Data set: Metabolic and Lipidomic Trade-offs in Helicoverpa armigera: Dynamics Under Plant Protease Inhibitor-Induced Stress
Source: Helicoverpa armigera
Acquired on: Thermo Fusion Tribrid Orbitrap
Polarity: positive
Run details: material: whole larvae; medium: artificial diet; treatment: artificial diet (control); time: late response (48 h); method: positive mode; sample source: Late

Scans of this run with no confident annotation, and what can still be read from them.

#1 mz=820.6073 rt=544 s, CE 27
86.0959 : 0.027; 184.0719 : 1.000 C5H15NO4P+; 637.4749 : 0.022; 820.6006 : 0.056 C44H87NO10P+ precursor
Annotation?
Tentative composition C44H87NO10P+. This ion alone may not settle the call.

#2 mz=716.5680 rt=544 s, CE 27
83.0851 : 0.291 C6H11+; 89.0592 : 0.370; 97.1007 : 0.462 C7H13+; 111.1162 : 0.385 C8H15+; 127.0382 : 0.222 C6H7O3+; 133.0849 : 0.455; 148.8479 : 0.199; 179.1418 : 0.253 C12H19O+; 184.0724 : 0.289 C9H12O4+•; 239.2358 : 0.320 C16H31O+; 245.2241 : 0.790 C18H29+; 263.2351 : 1.000 C18H31O+; 383.2764 : 0.252 C22H39O5+; 401.2881 : 0.226 C22H41O6+
Best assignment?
C40H78NO9+; most likely C40H74O9 as [M+NH4]+. No structure assigned.

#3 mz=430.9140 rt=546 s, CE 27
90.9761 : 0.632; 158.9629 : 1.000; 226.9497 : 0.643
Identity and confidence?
Likely salt cluster ion: C6H6O12Na7+. The spectrum may be mixed.

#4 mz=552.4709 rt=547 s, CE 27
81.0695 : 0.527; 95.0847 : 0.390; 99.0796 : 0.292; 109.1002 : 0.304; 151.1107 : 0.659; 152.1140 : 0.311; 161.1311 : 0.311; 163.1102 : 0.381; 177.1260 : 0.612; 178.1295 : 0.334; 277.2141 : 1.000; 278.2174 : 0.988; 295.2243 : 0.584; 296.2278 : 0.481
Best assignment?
Tentative composition C34H63O5+. What was isolated is the M+1 isotope of that ion.

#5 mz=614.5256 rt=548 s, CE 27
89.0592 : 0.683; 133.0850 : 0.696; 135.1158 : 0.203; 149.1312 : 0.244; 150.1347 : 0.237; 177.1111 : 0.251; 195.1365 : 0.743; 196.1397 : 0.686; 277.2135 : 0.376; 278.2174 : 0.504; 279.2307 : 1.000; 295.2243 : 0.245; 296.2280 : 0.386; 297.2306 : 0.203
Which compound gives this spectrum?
Low-mass fragments fit 149.1312 C11H17+, 135.1158 C10H15+, 133.0850 C6H13O3+, 89.0592 C4H9O2+. Possible markers: 133.0850 (polyethylene glycol unit), 89.0592 (polyethylene glycol unit). The spectrum may be mixed.

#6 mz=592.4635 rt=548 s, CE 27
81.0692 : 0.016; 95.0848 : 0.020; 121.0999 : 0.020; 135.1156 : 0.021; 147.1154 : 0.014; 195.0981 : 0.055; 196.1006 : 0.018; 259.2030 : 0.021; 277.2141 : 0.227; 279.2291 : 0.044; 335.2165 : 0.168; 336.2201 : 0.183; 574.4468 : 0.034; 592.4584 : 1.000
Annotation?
Low-mass fragments fit 147.1154 C11H15+, 135.1156 C10H15+, 121.0999 C9H13+, 95.0848 C7H11+, 81.0692 C6H9+.

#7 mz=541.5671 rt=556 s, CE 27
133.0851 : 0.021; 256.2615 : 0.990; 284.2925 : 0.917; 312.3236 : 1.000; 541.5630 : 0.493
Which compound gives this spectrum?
Tentative formulas, best first: C34H73N2O2+, score 0.83. The first would be C34H72N2O2 as [M+H]+. Assuming C34H73N2O2+: fragments: 312.3236 C20H42NO+, 284.2925 C18H38NO+, 256.2615 C16H34NO+.

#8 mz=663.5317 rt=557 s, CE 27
84.0437 : 0.098 C4H6NO+; 101.0703 : 0.088 C4H9N2O+; 129.0650 : 0.621 C5H9N2O2+; 130.0490 : 1.000 C5H8NO3+; 147.0755 : 0.490 C5H11N2O3+; 184.0720 : 0.105 C9H12O4+•; 237.2195 : 0.176 C16H29O+; 254.2457 : 0.106 C16H32NO+; 366.2610 : 0.158 C21H36NO4+; 383.2879 : 0.322 C21H39N2O4+; 439.2009 : 0.144; 495.2624 : 0.912; 551.3248 : 0.697; 607.3860 : 0.264
Annotation?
C39H71N2O6+; most likely C39H70N2O6 as [M+H]+. No structure assigned. A better scan would help confirm this.
Structure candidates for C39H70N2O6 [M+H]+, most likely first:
- CCCCCC=CCC=CCCCCCCCC(=O)OC(CCCCCCCC)CCCCCCC(=O)NC(CCC(N)=O)C(=O)O (in silico), p=17%
- something else, p=83%

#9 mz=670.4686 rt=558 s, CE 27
119.0848 : 1.000 C9H11+; 129.0538 : 0.026; 133.0640 : 0.021; 339.2868 : 0.069 C21H39O3+; 353.2661 : 0.022; 617.5093 : 0.025
What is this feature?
Tentative composition C40H64NO7+. A better scan would help confirm this.

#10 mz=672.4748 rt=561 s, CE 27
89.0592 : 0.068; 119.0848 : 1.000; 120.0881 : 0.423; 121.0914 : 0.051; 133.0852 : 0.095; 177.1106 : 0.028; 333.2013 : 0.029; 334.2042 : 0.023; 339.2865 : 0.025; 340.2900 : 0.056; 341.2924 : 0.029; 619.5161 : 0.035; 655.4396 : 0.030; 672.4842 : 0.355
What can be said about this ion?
Tentative composition C40H64NO7+. What was isolated is the M+2 isotope of that ion.

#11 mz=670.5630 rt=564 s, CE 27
119.0848 : 1.000 C9H11+; 129.0538 : 0.025; 279.2299 : 0.038; 339.2868 : 0.133 C21H39O3+; 353.2661 : 0.053 C21H37O4+; 385.2922 : 0.020; 617.5096 : 0.042 C39H69O5+
Best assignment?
Tentative composition C39H76NO7+. The spectrum may be mixed.

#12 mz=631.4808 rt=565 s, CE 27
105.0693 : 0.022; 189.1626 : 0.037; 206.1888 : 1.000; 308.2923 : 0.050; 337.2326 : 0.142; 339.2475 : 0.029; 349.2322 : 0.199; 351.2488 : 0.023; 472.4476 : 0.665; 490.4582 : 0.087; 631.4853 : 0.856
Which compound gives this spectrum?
Tentative formulas, best first: C34H68N2O6P+, score 0.57. The first would be C34H67N2O6P as [M+H]+. Assuming C34H68N2O6P+: peaks explained: 490.4582 C32H60NO2+, 472.4476 C32H58NO+, 308.2923 C20H38NO+, 206.1888 C14H24N+.

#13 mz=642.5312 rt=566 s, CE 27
81.0692 : 0.040; 95.0847 : 0.047 C7H11+; 109.1002 : 0.044 C8H13+; 125.0949 : 0.044 C8H13O+; 135.1158 : 0.041 C10H15+; 189.1105 : 0.048 C9H17O4+; 259.2036 : 0.039; 277.2141 : 0.325 C18H29O2+; 295.2244 : 0.135 C18H31O3+; 313.2713 : 1.000 C19H37O3+; 351.2507 : 0.159 C21H35O4+; 369.2607 : 0.445 C21H37O5+; 589.4789 : 0.094 C37H65O5+; 607.4886 : 0.440 C37H67O6+
What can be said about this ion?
Tentative composition C37H72NO7+.

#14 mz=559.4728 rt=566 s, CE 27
81.0694 : 0.848 C6H9+; 95.0850 : 1.000 C7H11+; 109.1005 : 0.523 C8H13+; 121.1001 : 0.257 C9H13+; 123.1161 : 0.438 C9H15+; 135.1158 : 0.210 C10H15+; 137.1314 : 0.268 C10H17+; 151.1469 : 0.182 C11H19+; 173.1310 : 0.266 C13H17+; 277.2137 : 0.223 C18H29O2+; 279.2297 : 0.592 C18H31O2+; 285.2674 : 0.193; 302.2934 : 0.195; 559.4727 : 0.563 C36H63O4+ precursor
Which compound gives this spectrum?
Tentative composition C36H63O4+.

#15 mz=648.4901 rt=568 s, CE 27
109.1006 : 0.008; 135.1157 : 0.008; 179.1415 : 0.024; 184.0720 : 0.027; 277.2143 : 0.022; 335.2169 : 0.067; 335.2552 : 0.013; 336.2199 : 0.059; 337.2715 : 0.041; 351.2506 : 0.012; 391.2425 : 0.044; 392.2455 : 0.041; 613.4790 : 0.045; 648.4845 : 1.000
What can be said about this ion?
Low-mass fragments fit 135.1157 C10H15+, 109.1006 C8H13+.

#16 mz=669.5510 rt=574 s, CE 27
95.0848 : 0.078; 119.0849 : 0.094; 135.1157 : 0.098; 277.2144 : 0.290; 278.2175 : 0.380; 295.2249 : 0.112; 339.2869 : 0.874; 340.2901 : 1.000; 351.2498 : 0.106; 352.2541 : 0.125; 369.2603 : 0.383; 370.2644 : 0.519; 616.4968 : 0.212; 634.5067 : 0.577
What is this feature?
Tentative composition C39H74NO7+. What was isolated is the M+1 isotope of that ion.

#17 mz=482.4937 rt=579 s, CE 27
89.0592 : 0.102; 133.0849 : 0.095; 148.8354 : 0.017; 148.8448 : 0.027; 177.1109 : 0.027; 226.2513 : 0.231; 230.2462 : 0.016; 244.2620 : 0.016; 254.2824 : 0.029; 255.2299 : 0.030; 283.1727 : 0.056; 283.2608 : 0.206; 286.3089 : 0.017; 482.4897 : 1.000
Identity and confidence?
Low-mass fragments fit 133.0849 C6H13O3+, 89.0592 C4H9O2+. Possible markers: 133.0849 (polyethylene glycol unit), 89.0592 (polyethylene glycol unit).

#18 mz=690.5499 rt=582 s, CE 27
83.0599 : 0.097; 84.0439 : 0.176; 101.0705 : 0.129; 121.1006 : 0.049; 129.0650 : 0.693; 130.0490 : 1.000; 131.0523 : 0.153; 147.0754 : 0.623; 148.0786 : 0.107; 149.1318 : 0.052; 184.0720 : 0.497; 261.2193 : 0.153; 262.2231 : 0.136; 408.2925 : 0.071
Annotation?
Low-mass fragments fit 149.1318 C11H17+, 147.0754 C5H11N2O3+, 130.0490 C5H8NO3+, 129.0650 C5H9N2O2+, 101.0705 C4H9N2O+, 84.0439 C4H6NO+, 83.0599 C4H7N2+. Possible markers: 84.0439 (glutamate or glutamine fragment).

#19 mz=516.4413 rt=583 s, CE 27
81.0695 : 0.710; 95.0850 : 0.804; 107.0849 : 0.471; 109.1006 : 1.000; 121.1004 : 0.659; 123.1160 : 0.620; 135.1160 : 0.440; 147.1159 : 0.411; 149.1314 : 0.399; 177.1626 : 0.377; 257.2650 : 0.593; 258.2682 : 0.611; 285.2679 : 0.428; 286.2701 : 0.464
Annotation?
Tentative formulas, best first: C33H58NO3+, score 0.50. The first would be C33H57NO3 as [M+H]+. Assuming C33H58NO3+: fragment formulas: 177.1626 C13H21+, 149.1314 C11H17+, 147.1159 C11H15+, 135.1160 C10H15+, 123.1160 C9H15+, 121.1004 C9H13+, 109.1006 C8H13+, 107.0849 C8H11+, 95.0850 C7H11+, 81.0695 C6H9+. The spectrum may be mixed.

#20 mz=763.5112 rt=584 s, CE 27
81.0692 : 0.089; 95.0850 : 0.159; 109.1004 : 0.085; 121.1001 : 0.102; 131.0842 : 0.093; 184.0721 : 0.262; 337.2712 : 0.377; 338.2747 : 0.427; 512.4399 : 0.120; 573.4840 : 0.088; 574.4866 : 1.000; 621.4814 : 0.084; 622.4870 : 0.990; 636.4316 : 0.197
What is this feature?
Composition C43H73NO8P+; not identified further. What was isolated is the M+1 isotope of that ion.

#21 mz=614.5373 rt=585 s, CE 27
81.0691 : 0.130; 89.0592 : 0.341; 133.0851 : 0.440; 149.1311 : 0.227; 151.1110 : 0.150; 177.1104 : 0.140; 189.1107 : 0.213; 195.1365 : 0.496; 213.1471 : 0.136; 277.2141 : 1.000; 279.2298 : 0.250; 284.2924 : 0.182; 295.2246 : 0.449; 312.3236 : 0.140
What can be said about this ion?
Low-mass fragments fit 151.1110 C10H15O+, 149.1311 C11H17+, 133.0851 C6H13O3+, 89.0592 C4H9O2+, 81.0691 C6H9+. Possible markers: 133.0851 (polyethylene glycol unit), 89.0592 (polyethylene glycol unit). The spectrum may be mixed.

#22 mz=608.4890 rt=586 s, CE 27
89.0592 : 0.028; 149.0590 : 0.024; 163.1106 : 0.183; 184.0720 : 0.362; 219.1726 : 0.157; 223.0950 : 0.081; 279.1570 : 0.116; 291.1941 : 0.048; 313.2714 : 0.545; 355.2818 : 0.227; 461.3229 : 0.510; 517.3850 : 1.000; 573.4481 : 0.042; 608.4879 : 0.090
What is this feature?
Tentative formulas, best first: C36H66NO6+, score 0.54. The first would be C36H62O6 as [M+NH4]+. Assuming C36H66NO6+: fragment formulas: 573.4481 C36H61O5+, 355.2818 C21H39O4+, 313.2714 C19H37O3+, 291.1941 C18H27O3+, 279.1570 C16H23O4+, 223.0950 C12H15O4+, 219.1726 C15H23O+, 163.1106 C11H15O+.

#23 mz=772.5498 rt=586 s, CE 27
86.0959 : 0.031; 184.0719 : 1.000 C5H15NO4P+; 600.5016 : 0.026; 772.5449 : 0.030 C42H79NO9P+ precursor
Annotation?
Probably PC 34:3;O, C42H78NO9P, as [M+H]+.

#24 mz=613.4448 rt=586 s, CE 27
109.1004 : 0.018 C8H13+; 155.1057 : 0.043 C9H15O2+; 173.1160 : 0.047 C9H17O3+; 195.1366 : 0.028 C12H19O2+; 277.2142 : 0.037 C18H29O2+; 278.2176 : 0.040; 284.2926 : 0.062; 294.2119 : 0.016; 295.2245 : 0.046 C18H31O3+; 296.2282 : 0.034; 301.1747 : 0.018 C17H26NaO3+; 312.3238 : 0.051; 331.1859 : 0.036 C18H28NaO4+; 613.4390 : 1.000 C36H62NaO6+ precursor
What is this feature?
Composition C36H62NaO6+; not identified further. This ion alone may not settle the call.

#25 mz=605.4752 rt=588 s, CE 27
209.1128 : 0.015; 249.1443 : 0.104 C13H22NaO3+; 335.2164 : 0.020; 349.2322 : 0.512 C19H34NaO4+; 605.4708 : 1.000 C35H66NaO6+ precursor
Identity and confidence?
Tentative composition C35H66NaO6+.

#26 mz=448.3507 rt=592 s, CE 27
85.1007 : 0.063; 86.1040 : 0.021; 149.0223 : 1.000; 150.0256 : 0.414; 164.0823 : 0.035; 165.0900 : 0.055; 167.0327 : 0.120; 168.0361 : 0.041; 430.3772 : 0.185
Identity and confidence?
C28H47O4+; most likely C28H46O4 as [M+H]+. No structure assigned. Class: Benzene and substituted derivatives. What was isolated is the M+1 isotope of that ion.

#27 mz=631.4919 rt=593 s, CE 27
206.1886 : 0.015; 249.1443 : 0.137 C13H22NaO3+; 293.2070 : 0.020; 349.2323 : 0.629 C19H34NaO4+; 472.4470 : 0.018; 631.4863 : 1.000 C37H68NaO6+ precursor
What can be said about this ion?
C37H68NaO6+; most likely C37H68O6 as [M+Na]+. No structure assigned. A better scan would help confirm this.

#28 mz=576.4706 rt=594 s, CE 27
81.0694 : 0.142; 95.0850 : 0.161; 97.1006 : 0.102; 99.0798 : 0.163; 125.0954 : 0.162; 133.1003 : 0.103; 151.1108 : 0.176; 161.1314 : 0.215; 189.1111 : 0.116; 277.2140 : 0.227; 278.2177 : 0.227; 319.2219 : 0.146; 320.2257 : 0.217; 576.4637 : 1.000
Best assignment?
Low-mass fragments fit 161.1314 C12H17+, 151.1108 C10H15O+, 133.1003 C10H13+, 125.0954 C8H13O+, 99.0798 C6H11O+, 97.1006 C7H13+, 95.0850 C7H11+, 81.0694 C6H9+.

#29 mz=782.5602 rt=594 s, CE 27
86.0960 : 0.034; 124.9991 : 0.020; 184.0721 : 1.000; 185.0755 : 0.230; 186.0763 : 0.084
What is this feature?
Probably PC 36:5, C44H78NO8P, as [M+H]+. What was isolated is the M+2 isotope of that ion.
